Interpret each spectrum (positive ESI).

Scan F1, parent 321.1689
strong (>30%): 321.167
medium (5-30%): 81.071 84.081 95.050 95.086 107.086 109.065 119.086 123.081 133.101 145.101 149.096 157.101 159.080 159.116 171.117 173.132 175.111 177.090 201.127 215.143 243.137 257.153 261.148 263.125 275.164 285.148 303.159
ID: Neutral losses: H2O to 303.159, 2 H2O to 285.148, CH2O2 to 275.164, CH2O2 + H2O to 257.153. Low-mass fragments fit 171.117 C13H15+, 157.101 C12H13+, 145.101 C11H13+, 133.101 C10H13+, 123.081 C8H11O+, 119.086 C9H11+, 109.065 C7H9O+, 107.086 C8H11+, 95.086 C7H11+, 95.050 C6H7O+, 84.081 C5H10N+, 81.071 C6H9+. Possible markers: 84.081 (lysine or pipecolate immonium). Retention 6.7 min.

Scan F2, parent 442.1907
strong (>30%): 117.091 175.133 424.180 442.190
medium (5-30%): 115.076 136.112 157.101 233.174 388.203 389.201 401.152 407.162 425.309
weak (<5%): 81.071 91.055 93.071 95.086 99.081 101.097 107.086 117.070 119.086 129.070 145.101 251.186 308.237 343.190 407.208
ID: Low-mass fragments fit 157.101 C12H13+, 136.112 C9H14N+, 117.091 C6H13O2+, 115.076 C6H11O2+. Retention 6.9 min.

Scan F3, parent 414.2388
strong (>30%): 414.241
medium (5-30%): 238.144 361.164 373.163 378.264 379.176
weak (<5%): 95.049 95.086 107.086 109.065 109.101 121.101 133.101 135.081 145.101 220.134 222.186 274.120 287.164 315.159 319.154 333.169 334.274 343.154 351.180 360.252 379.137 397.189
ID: Neutral losses: HCl to 378.264, HPO3 to 334.274. Low-mass fragments fit 145.101 C11H13+, 135.081 C9H11O+, 133.101 C10H13+, 121.101 C9H13+, 109.101 C8H13+, 109.065 C7H9O+, 107.086 C8H11+, 95.086 C7H11+, 95.049 C6H7O+. Retention 6.4 min.

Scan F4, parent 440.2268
strong (>30%): 341.175 [C21H25O4+ loss of CH9NO4] 359.186 [C21H27O5+ loss of CH7NO3] 387.180 [C22H27O6+ loss of 2 H2O + NH3] 405.150 405.195 408.211 422.164
medium (5-30%): 93.070 [C7H9+] 95.086 [C7H11+] 107.086 [C8H11+] 117.070 [C9H9+] 119.086 [C9H11+] 131.086 [C10H11+] 145.101 [C11H13+] 157.101 [C12H13+] 299.164 [C19H23O3+] 313.179 323.164 [C21H23O3+] 345.170 [C20H25O5+ loss of C2H9NO3] 369.167 377.159 377.196 [C21H29O6+ loss of CH5NO2] 386.189 387.141 399.140 399.184 423.162 423.212
ID: Ion C22H34NO8+, likely [M+NH4]+ of C22H30O8; structure open. Estimated probability 0.87. Retention 6.6 min.

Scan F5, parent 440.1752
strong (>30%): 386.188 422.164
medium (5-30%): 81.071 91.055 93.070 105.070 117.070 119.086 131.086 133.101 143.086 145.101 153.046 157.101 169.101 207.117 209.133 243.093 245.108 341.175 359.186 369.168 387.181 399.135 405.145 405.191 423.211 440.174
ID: Low-mass fragments fit 157.101 C12H13+, 145.101 C11H13+, 143.086 C11H11+, 131.086 C10H11+, 119.086 C9H11+, 117.070 C9H9+, 105.070 C8H9+, 93.070 C7H9+, 91.055 C7H7+, 81.071 C6H9+. Retention 6.4 min.

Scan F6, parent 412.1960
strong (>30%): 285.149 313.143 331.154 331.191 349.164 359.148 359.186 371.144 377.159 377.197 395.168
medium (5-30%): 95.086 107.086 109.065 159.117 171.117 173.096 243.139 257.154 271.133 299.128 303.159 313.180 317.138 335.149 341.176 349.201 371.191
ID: Ion C20H30NO8+, likely [M+NH4]+ of C20H26O8; structure open. Retention 6.4 min.

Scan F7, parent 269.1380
strong (>30%): 167.070 [C9H11O3+] 223.132 [C13H19O3+ loss of CH2O2] 251.128 [C14H19O4+ loss of H2O] 269.138 [precursor]
medium (5-30%): 83.050 [C5H7O+] 93.070 [C7H9+] 97.065 [C6H9O+] 107.086 [C8H11+] 109.065 [C7H9O+] 111.044 [C6H7O2+] 111.081 [C7H11O+] 121.101 [C9H13+] 123.117 [C9H15+] 127.075 [C7H11O2+] 135.117 [C10H15+] 139.075 [C8H11O2+] 149.060 [C9H9O2+] 151.039 [C8H7O3+] 159.117 [C12H15+] 163.111 [C11H15O+] 181.122 [C11H17O2+ loss of C3H4O3] 191.107 [C12H15O2+ loss of C2H6O3] 197.081 [C10H13O4+ loss of C4H8O] 205.122 [C13H17O2+ loss of CH2O2 + H2O] 207.138 [C13H19O2+ loss of CH2O3] 209.117 [C12H17O3+ loss of C2H4O2] 233.117 233.153
ID: Ion C14H21O5+, likely [M+H]+ of C14H20O5; structure open. Estimated probability 0.85. Retention 6.4 min.

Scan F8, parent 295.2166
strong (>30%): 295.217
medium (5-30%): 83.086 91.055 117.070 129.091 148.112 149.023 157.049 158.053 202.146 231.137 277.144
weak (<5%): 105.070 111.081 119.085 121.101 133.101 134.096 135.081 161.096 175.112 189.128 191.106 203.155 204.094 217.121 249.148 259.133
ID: The ion is C20H27N2+. Retention 6.7 min.

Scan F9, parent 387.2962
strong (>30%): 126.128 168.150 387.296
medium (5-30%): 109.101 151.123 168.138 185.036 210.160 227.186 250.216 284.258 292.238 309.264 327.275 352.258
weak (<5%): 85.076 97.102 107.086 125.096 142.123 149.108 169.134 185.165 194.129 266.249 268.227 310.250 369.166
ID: Low-mass fragments fit 169.134 C9H17N2O+, 168.150 C9H18N3+, 151.123 C9H15N2+, 149.108 C9H13N2+, 142.123 C8H16NO+, 126.128 C8H16N+, 125.096 C8H13O+, 109.101 C8H13+, 107.086 C8H11+, 97.102 C7H13+, 85.076 C4H9N2+. Candidate ion formulas, none certain: C19H39N4O4+ (score 0.31, explains 78%). Retention 6.8 min.

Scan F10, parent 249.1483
strong (>30%): 231.137 249.148 [precursor]
medium (5-30%): 95.050 [C6H7O+] 105.070 [C8H9+] 107.086 [C8H11+] 109.029 [C6H5O2+] 109.065 [C7H9O+] 109.101 [C8H13+] 111.044 [C6H7O2+] 119.086 [C9H11+] 121.101 [C9H13+] 133.101 [C10H13+] 145.101 [C11H13+] 147.081 [C10H11O+] 149.096 [C10H13O+] 151.075 [C9H11O2+ loss of C6H10O] 157.101 [C12H13+ loss of C3H8O3] 161.096 [C11H13O+ loss of C4H8O2] 171.117 [C13H15+ loss of C2H6O3] 173.096 [C12H13O+ loss of C3H8O2] 175.075 [C11H11O2+ loss of C4H10O] 185.132 [C14H17+ loss of CH2O2 + H2O] 189.091 [C12H13O2+ loss of C3H8O] 189.127 [C13H17O+ loss of C2H4O2] 193.086 [C11H13O3+ loss of C4H8] 203.106 [C13H15O2+ loss of C2H6O] 203.143 [C14H19O+ loss of CH2O2] 213.127 [C15H17O+ loss of 2 H2O]
ID: Ion C15H21O3+, likely [M+H]+ of C15H20O3; structure open. Estimated probability 0.86. Retention 6.5 min.

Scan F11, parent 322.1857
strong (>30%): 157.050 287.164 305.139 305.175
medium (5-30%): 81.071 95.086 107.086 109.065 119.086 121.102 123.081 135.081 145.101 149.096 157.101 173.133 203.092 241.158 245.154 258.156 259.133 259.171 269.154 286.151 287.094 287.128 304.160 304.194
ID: Best ion formula, uncertain: C14H28NO7+. Retention 6.7 min.

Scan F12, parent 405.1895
strong (>30%): 405.186
medium (5-30%): 81.071 [C6H9+] 95.086 [C7H11+] 105.070 [C8H9+] 107.086 [C8H11+] 111.081 [C7H11O+] 119.086 [C9H11+] 121.101 [C9H13+] 123.081 [C8H11O+] 133.101 [C10H13+] 135.080 [C9H11O+] 145.101 [C11H13+] 149.096 [C10H13O+] 151.076 [C9H11O2+] 159.117 [C12H15+] 187.112 [C13H15O+] 189.091 [C12H13O2+] 197.133 [C15H17+] 199.112 [C14H15O+] 267.139 [C18H19O2+] 323.163 341.174 [C21H25O4+ loss of CH2O2 + H2O] 343.188 359.185 [C21H27O5+ loss of CH2O2] 369.171 [C22H25O5+ loss of 2 H2O] 373.162 387.177 388.182
ID: Best ion formula, uncertain: C22H29O7+. Estimated probability 0.51. Retention 6.8 min.

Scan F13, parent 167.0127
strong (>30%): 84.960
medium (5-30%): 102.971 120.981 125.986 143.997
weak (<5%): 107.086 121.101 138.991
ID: Reads as inorganic or metal-containing ion. Estimated probability 0.80. Retention 6.6 min.

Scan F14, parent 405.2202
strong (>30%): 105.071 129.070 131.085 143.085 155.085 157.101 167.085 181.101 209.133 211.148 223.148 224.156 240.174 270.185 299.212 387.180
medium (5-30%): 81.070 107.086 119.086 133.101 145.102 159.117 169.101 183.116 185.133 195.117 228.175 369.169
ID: Low-mass fragments fit 169.101 C13H13+, 159.117 C12H15+, 145.102 C11H13+, 143.085 C11H11+, 133.101 C10H13+, 131.085 C10H11+, 129.070 C10H9+, 119.086 C9H11+, 107.086 C8H11+, 105.071 C8H9+, 81.070 C6H9+. Retention 6.3 min.

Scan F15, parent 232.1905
strong (>30%): 88.076 [C4H10NO+] 106.087 [C4H12NO2+ from *N(CCO)CCO] 171.138 [C10H19O2+ loss of C2H7NO]
medium (5-30%): 214.180 [C12H24NO2+ loss of H2O] 232.190 [precursor]
weak (<5%): 109.102 127.112 137.096 155.107 165.091
ID: Likely N,N-bis(2-hydroxyethyl)octanamide, CCCCCCCC(=O)N(CCO)CCO (C12H25NO3, [M+H]+). Likely class: Fatty Acyls. Estimated probability 0.78. Retention 6.3 min.
Chance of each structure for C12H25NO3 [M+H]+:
  N,N-bis(2-hydroxyethyl)octanamide, CCCCCCCC(=O)N(CCO)CCO: 0.78
  something else: 0.22

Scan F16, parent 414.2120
strong (>30%): 238.144 [C13H20NO3+] 315.159 [C19H23O4+ loss of CH9NO4] 333.169 351.180 361.164 [C20H25O6+ loss of 2 H2O + NH3] 373.162 378.264 379.176 [C20H27O7+ loss of H2O + NH3]
medium (5-30%): 84.081 91.055 [C7H7+] 93.070 [C7H9+] 95.086 [C7H11+] 97.065 [C6H9O+] 105.070 [C8H9+] 109.065 [C7H9O+] 109.102 [C8H13+] 119.086 [C9H11+] 194.154 [C12H20NO+] 220.134 [C13H18NO2+] 252.160 [C14H22NO3+] 273.148 274.119 287.164 319.154 [C18H23O5+ loss of C2H9NO3] 334.274 343.154 [C20H23O5+ loss of H9NO3] 379.136 397.189
ID: The ion is C20H32NO8+. Estimated probability 0.98. Retention 6.3 min.

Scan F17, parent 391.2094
strong (>30%): 391.209 [precursor]
medium (5-30%): 149.023 [C8H5O3+] 373.160
weak (<5%): 79.055 [C6H7+] 81.070 [C6H9+] 93.070 [C7H9+] 95.050 [C6H7O+] 107.050 [C7H7O+] 107.086 [C8H11+] 109.065 [C7H9O+] 109.102 [C8H13+] 111.045 [C6H7O2+] 119.086 [C9H11+] 131.086 [C10H11+] 143.085 [C11H11+] 145.101 [C11H13+] 149.096 [C10H13O+] 189.091 [C12H13O2+] 249.147 [C13H22NaO3+] 285.149 [C18H21O3+] 309.147 327.159 329.209 [C19H30NaO3+ loss of CH2O3] 345.169 [C18H26NaO5+ loss of C2H6O] 347.219 355.153 355.190 373.205
ID: Best ion formula, uncertain: C20H32NaO6+. Estimated probability 0.63. Retention 6.5 min.

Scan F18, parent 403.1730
strong (>30%): 403.173 [precursor]
medium (5-30%): 331.208 359.182 385.161
weak (<5%): 81.071 [C6H9+] 91.055 [C7H7+] 93.070 [C7H9+] 95.086 [C7H11+] 105.070 [C8H9+] 107.086 [C8H11+] 109.065 [C7H9O+] 119.086 [C9H11+] 133.102 [C10H13+] 135.081 [C9H11O+] 143.086 [C11H11+] 145.101 [C11H13+] 151.075 [C9H11O2+] 171.118 [C13H15+] 173.096 [C12H13O+] 175.113 [C12H15O+] 189.091 [C12H13O2+] 311.166 [C20H23O3+ loss of H5NaO4] 335.147 [C16H24NaO6+ loss of C4H4O] 339.159 339.195 341.173 [C19H26NaO4+ loss of CH2O3] 362.165 385.203
ID: Best ion formula, uncertain: C20H28NaO7+. Estimated probability 0.59. Retention 6.6 min.
Chance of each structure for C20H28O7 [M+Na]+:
  Chaparrin, CC1=CC(O)C(O)C2(C)C1CC1OC(=O)CC3C(C)C(O)C4(O)OCC13C42: 0.10
  something else: 0.90

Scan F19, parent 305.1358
strong (>30%): 305.136 [precursor]
medium (5-30%): 177.089 [C9H14NaO2+] 247.094 [C12H16NaO4+ loss of C3H6O] 287.164
weak (<5%): 93.070 [C7H9+] 95.086 [C7H11+] 97.065 [C6H9O+] 107.086 [C8H11+] 109.065 [C7H9O+] 113.096 [C7H13O+] 119.086 [C9H11+] 151.037 [C6H8NaO3+] 155.107 [C9H15O2+] 157.101 [C12H13+] 159.117 [C12H15+] 161.096 [C11H13O+] 171.117 [C13H15+] 173.132 [C13H17+] 201.128 [C14H17O+] 203.106 [C13H15O2+] 213.127 [C15H17O+ loss of H5NaO4] 227.142 [C14H20NaO+ loss of CH2O4] 241.159 245.153 259.132 [C14H20NaO3+ loss of CH2O2] 259.168 269.153 287.128
ID: Ion C15H22NaO5+, likely [M+Na]+ of C15H22O5; structure open. Estimated probability 0.90. Retention 6.5 min.

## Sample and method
Source given for the study: environmental samples
Instrument: Q Exactive
Preparation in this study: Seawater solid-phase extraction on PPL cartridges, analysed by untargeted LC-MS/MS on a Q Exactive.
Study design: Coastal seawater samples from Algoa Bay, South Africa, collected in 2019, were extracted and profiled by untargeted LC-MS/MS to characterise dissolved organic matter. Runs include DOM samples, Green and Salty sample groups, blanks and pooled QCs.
Material: coastal sea water DOM
Extract: PPL solid-phase extraction
Project: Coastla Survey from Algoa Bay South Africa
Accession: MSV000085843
